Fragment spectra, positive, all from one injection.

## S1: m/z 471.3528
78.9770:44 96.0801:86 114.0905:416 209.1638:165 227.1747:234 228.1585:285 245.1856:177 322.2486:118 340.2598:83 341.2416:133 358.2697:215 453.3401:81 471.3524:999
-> Peaks explained: 341.2416 C18H33N2O4+, 228.1585 C12H22NO3+, 227.1747 C12H23N2O2+, 209.1638 C12H21N2O+, 114.0905 C6H12NO+, 96.0801 C6H10N+. Likely NCCCCCC(=O)NCCCCCC(=O)NCCCCCC(=O)NCCCCCC(=O)O (C24H46N4O5, [M+H]+). Likely class: Fatty Acyls. Estimated probability 0.77. tR 9.6 min.
Ranked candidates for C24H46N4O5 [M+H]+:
  NCCCCCC(=O)NCCCCCC(=O)NCCCCCC(=O)NCCCCCC(=O)O (77%)
  something else (23%)

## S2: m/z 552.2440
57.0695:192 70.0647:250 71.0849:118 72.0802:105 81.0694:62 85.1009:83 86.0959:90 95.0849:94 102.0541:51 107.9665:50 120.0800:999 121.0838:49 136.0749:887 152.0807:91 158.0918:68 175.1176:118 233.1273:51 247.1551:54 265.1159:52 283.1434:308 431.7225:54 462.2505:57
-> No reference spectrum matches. No confident formula. Low-mass fragments fit 136.0749 C8H10NO+, 120.0800 C8H10N+, 71.0849 C5H11+, 70.0647 C4H8N+, 57.0695 C4H9+. tR 9.3 min.

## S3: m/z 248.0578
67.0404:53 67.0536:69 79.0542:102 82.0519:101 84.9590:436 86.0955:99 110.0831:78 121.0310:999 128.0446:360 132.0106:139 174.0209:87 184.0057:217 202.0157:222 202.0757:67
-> C9H14NO5S+; most likely C9H13NO5S as [M+H]+. No structure assigned. A better scan would help confirm this. Estimated probability 0.81. tR 9.5 min.

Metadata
Species: Homo sapiens
Mass spectrometer: Orbitrap Fusion Lumos
Extract: cold ethanol protein precipitation
Group: suite 3 material C
Material: plasma (NIST RM 8231 suite)
Method: C18 HSS T3, positive mode
Dataset: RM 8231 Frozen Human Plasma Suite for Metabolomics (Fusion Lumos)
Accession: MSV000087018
